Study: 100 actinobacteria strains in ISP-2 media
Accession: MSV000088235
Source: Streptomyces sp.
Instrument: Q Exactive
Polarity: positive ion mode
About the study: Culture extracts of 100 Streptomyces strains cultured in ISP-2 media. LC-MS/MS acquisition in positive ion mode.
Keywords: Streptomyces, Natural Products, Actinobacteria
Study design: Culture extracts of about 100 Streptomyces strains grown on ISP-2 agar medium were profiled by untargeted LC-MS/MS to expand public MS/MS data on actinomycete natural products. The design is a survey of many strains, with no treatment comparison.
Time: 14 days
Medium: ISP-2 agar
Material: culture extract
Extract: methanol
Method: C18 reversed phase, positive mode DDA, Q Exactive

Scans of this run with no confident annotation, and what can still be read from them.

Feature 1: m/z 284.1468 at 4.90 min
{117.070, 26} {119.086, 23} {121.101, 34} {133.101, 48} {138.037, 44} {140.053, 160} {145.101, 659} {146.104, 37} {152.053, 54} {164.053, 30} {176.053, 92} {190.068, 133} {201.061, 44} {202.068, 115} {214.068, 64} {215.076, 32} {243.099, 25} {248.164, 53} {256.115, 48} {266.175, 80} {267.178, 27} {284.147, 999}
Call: Best ion formula, uncertain: C18H22NS+. Estimated probability 0.65.
Peak formulas, by exact mass: 284.147: C18H22NS+ precursor | 256.115: C16H18NS+ loss of C2H4 | 214.068: C13H12NS+ loss of C5H10 | 202.068: C12H12NS+ loss of C6H10 | 190.068: C11H12NS+ loss of C7H10 | 176.053: C10H10NS+ | 164.053: C9H10NS+ | 152.053: C8H10NS+ | 145.101: C11H13+ | 140.053: C7H10NS+ | 138.037: C7H8NS+ | 133.101: C10H13+ | 121.101: C9H13+

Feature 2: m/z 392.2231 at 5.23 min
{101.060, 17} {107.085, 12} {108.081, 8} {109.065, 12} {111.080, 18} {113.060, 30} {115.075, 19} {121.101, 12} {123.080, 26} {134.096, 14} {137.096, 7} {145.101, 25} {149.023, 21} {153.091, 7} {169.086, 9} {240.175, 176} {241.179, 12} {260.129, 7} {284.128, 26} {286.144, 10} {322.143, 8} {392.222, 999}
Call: Best ion formula, uncertain: C25H30NO3+. Estimated probability 0.64.
Peak formulas, by exact mass: 392.222: C25H30NO3+ precursor | 322.143: C20H20NO3+ loss of C5H10 | 286.144: C17H20NO3+ | 284.128: C17H18NO3+ | 260.129: C15H18NO3+ | 240.175: C17H22N+ | 169.086: C9H13O3+ | 149.023: C8H5O3+ | 145.101: C11H13+ | 134.096: C9H12N+ | 123.080: C8H11O+ | 121.101: C9H13+ | 115.075: C6H11O2+ | 113.060: C6H9O2+ | 111.080: C7H11O+ | 109.065: C7H9O+ | 108.081: C7H10N+ | 107.085: C8H11+ | 101.060: C5H9O2+

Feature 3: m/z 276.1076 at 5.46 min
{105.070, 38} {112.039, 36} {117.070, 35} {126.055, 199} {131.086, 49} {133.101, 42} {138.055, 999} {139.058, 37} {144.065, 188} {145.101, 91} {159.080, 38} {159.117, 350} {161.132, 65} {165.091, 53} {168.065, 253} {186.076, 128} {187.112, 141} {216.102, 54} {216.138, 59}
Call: C11H18NO7+; most likely C11H17NO7 as [M+H]+. No structure assigned. Estimated probability 0.78.
Peak formulas, by exact mass: 186.076: C8H12NO4+ loss of C3H6O3 | 168.065: C8H10NO3+ | 165.091: C10H13O2+ | 144.065: C6H10NO3+ | 138.055: C7H8NO2+ | 133.101: C10H13+ | 131.086: C10H11+ | 126.055: C6H8NO2+
Possible structures (probability): N-Acetylmuramic Acid, CC(=O)NC1C(O)OC(CO)C(O)C1OC(C)C(=O)O as [M+H-H2O]+ (0.14) | CC(O)=NC1C2OCC(O2)C(O)C1OC(C)C(=O)O as [M+H]+ (0.12) | none of these (0.74)

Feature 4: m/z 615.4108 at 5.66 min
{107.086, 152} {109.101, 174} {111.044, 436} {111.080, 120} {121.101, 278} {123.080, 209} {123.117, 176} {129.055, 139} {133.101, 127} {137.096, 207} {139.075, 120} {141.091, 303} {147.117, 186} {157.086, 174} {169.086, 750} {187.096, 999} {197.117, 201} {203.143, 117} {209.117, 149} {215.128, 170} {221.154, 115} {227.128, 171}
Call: Candidate ion formulas, none certain: C33H59O10+ 0.75. The first would be C33H58O10 as [M+H]+. If C33H59O10+: fragments: 227.128 C12H19O4+, 221.154 C14H21O2+, 215.128 C11H19O4+, 209.117 C12H17O3+, 203.143 C14H19O+, 197.117 C11H17O3+, 187.096 C9H15O4+, 169.086 C9H13O3+, 157.086 C8H13O3+, 147.117 C11H15+, 141.091 C8H13O2+, 139.075 C8H11O2+, 137.096 C9H13O+, 133.101 C10H13+, 129.055 C6H9O3+, 123.117 C9H15+, 123.080 C8H11O+, 121.101 C9H13+, 111.080 C7H11O+, 111.044 C6H7O2+, 109.101 C8H13+, 107.086 C8H11+.

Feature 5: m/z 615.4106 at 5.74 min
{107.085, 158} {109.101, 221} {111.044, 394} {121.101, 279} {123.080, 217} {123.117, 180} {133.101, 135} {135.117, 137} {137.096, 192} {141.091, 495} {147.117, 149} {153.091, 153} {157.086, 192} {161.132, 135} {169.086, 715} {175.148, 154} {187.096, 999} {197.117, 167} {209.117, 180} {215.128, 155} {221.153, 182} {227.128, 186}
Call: Candidate ion formulas, none certain: C33H59O10+ 0.75. The first would be C33H58O10 as [M+H]+. If C33H59O10+: fragments: 227.128 C12H19O4+, 221.153 C14H21O2+, 215.128 C11H19O4+, 209.117 C12H17O3+, 197.117 C11H17O3+, 187.096 C9H15O4+, 175.148 C13H19+, 169.086 C9H13O3+, 161.132 C12H17+, 157.086 C8H13O3+, 153.091 C9H13O2+, 147.117 C11H15+, 141.091 C8H13O2+, 137.096 C9H13O+, 135.117 C10H15+, 133.101 C10H13+, 123.117 C9H15+, 123.080 C8H11O+, 121.101 C9H13+, 111.044 C6H7O2+, 109.101 C8H13+, 107.085 C8H11+.

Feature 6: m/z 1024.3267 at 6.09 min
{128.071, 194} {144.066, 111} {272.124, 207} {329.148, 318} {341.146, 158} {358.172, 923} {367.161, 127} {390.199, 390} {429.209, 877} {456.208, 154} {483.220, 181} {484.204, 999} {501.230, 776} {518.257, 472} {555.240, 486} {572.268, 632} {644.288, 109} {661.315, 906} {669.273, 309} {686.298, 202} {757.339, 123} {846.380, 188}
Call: Fragments with one fitting formula: 144.066 C6H10NO3+.

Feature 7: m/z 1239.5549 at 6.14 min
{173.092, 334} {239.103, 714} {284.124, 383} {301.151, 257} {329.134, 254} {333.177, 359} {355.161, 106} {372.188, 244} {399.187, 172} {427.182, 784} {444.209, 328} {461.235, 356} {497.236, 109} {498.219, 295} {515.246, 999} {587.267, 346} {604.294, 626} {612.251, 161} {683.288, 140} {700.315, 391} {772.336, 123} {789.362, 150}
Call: Fragments with one fitting formula: 173.092 C7H13N2O3+.

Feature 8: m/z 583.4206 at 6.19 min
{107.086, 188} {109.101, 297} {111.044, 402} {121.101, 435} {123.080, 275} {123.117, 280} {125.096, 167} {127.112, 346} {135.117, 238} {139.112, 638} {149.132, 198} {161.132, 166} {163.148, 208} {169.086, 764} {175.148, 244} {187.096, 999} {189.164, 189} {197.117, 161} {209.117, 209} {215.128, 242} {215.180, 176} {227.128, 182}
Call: Candidate ion formulas, none certain: C33H59O8+ 0.79. The first would be C33H58O8 as [M+H]+. If C33H59O8+: fragments: 227.128 C12H19O4+, 215.180 C16H23+, 215.128 C11H19O4+, 209.117 C12H17O3+, 197.117 C11H17O3+, 189.164 C14H21+, 187.096 C9H15O4+, 175.148 C13H19+, 169.086 C9H13O3+, 163.148 C12H19+, 161.132 C12H17+, 149.132 C11H17+, 139.112 C9H15O+, 135.117 C10H15+, 127.112 C8H15O+, 125.096 C8H13O+, 123.117 C9H15+, 123.080 C8H11O+, 121.101 C9H13+, 111.044 C6H7O2+, 109.101 C8H13+, 107.086 C8H11+.
